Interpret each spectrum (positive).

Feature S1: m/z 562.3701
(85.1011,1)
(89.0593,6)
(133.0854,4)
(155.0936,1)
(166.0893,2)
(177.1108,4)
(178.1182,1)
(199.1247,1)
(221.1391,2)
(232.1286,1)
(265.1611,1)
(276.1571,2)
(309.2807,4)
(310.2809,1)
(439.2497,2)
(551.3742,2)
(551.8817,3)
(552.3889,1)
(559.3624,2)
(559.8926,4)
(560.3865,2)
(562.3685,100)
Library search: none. Formula: undetermined. Low-mass fragments fit 89.0593 C4H9O2+, 85.1011 C6H13+. Possible markers: 89.0593 (polyethylene glycol unit). RT 450 s.

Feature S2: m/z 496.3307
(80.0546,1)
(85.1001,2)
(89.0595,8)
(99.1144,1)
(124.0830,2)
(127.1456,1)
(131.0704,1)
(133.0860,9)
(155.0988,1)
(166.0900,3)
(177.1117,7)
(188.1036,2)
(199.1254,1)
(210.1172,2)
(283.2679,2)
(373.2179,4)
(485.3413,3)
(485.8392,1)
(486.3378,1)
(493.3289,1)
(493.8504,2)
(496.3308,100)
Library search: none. Formula: undetermined. Low-mass fragments fit 131.0704 C6H11O3+, 89.0595 C4H9O2+. Possible markers: 89.0595 (polyethylene glycol unit). RT 451 s.

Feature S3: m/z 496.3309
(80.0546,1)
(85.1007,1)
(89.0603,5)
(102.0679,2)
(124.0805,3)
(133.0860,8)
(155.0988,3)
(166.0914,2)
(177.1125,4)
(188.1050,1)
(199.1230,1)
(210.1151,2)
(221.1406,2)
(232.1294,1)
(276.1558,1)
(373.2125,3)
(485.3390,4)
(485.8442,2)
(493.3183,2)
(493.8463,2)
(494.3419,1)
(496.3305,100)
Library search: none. Formula: undetermined. Low-mass fragments fit 89.0603 C4H9O2+, 85.1007 C6H13+. Possible markers: 89.0603 (polyethylene glycol unit). RT 451 s.

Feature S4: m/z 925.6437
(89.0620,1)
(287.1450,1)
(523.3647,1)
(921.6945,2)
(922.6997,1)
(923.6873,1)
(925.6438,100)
Tentative composition C46H94NaO16+. Another ion of the same compound would help confirm this. RT 452 s.

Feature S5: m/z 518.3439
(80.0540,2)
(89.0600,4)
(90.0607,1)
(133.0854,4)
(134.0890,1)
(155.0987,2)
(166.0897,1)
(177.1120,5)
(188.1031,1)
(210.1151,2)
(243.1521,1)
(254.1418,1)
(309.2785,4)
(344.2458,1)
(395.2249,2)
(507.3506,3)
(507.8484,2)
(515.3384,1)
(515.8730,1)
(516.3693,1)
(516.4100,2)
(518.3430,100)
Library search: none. Formula: undetermined. Low-mass fragments fit 89.0600 C4H9O2+. Possible markers: 89.0600 (polyethylene glycol unit). RT 452 s.

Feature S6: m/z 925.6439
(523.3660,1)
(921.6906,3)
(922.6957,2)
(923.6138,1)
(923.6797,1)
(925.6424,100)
Tentative composition C46H94NaO16+. Another ion of the same compound would help confirm this. RT 452 s.

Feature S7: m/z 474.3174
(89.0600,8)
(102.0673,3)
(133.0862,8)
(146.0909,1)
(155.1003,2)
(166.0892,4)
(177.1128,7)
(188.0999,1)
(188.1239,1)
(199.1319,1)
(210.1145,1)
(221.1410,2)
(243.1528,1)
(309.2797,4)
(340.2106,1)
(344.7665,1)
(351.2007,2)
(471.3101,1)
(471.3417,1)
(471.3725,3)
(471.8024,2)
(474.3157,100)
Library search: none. Formula: undetermined. Low-mass fragments fit 89.0600 C4H9O2+. Possible markers: 89.0600 (polyethylene glycol unit). RT 453 s.

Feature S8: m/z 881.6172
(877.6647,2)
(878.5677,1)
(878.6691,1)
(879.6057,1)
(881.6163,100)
Tentative composition C44H90NaO15+. Another ion of the same compound would help confirm this. RT 453 s.

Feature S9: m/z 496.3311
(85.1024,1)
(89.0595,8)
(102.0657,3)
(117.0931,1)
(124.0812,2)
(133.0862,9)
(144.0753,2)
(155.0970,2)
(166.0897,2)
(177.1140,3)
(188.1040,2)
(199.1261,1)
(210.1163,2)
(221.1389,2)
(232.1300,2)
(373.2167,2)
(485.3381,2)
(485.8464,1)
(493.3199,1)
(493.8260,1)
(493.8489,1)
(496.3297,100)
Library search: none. Formula: undetermined. Low-mass fragments fit 102.0657 C3H8N3O+, 89.0595 C4H9O2+. Possible markers: 89.0595 (polyethylene glycol unit). RT 453 s.

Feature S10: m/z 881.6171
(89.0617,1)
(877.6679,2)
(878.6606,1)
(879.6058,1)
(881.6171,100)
Tentative composition C44H90NaO15+. Another ion of the same compound would help confirm this. RT 454 s.

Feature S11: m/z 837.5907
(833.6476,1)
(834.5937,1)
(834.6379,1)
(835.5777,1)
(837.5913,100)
Tentative composition C42H86NaO14+. Another ion of the same compound would help confirm this. RT 454 s.

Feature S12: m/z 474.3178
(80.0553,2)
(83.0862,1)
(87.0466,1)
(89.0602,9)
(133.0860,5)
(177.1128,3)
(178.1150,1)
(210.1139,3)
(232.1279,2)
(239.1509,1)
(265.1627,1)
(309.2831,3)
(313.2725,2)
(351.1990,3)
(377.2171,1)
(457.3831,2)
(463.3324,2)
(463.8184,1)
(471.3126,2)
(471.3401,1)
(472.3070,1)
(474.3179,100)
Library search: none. Formula: undetermined. Low-mass fragments fit 89.0602 C4H9O2+, 83.0862 C6H11+. Possible markers: 89.0602 (polyethylene glycol unit). RT 454 s.

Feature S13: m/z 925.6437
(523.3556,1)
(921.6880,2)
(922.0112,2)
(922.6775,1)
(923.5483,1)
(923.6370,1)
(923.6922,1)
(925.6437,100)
Tentative composition C46H94NaO16+. Another ion of the same compound would help confirm this. RT 455 s.

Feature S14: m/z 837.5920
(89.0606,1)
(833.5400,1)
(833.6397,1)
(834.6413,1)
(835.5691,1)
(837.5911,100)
Tentative composition C42H86NaO14+. Another ion of the same compound would help confirm this. RT 455 s.

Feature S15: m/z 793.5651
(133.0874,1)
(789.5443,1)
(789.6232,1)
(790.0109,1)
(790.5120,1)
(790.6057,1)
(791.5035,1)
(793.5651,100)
Tentative composition C40H82NaO13+. Another ion of the same compound would help confirm this. RT 455 s.

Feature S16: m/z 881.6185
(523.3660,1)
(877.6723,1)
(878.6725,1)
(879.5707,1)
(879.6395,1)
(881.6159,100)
Tentative composition C44H90NaO15+. Another ion of the same compound would help confirm this. RT 455 s.

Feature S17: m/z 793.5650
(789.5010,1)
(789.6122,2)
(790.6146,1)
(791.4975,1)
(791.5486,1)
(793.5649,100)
Tentative composition C40H82NaO13+. Another ion of the same compound would help confirm this. RT 456 s.

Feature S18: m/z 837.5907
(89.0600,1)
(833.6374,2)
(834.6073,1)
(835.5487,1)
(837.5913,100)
Tentative composition C42H86NaO14+. Another ion of the same compound would help confirm this. RT 456 s.

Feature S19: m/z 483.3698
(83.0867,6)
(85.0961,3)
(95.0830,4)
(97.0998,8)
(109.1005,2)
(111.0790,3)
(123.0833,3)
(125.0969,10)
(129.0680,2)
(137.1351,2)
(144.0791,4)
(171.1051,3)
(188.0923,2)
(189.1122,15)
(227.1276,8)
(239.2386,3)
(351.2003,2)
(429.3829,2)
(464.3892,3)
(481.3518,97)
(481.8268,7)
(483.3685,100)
Tentative composition C28H51O6+. This scan alone may not settle the call. RT 456 s.

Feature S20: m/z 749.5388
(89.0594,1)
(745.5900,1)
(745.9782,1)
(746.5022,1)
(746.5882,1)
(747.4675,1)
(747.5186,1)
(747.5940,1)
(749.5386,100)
Tentative composition C38H78NaO12+. Another ion of the same compound would help confirm this. RT 457 s.

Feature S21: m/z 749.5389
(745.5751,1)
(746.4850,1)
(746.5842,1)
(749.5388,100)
Tentative composition C38H78NaO12+. Another ion of the same compound would help confirm this. RT 458 s.

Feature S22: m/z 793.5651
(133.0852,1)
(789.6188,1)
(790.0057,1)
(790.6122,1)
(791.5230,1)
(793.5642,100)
Tentative composition C40H82NaO13+. Another ion of the same compound would help confirm this. RT 458 s.
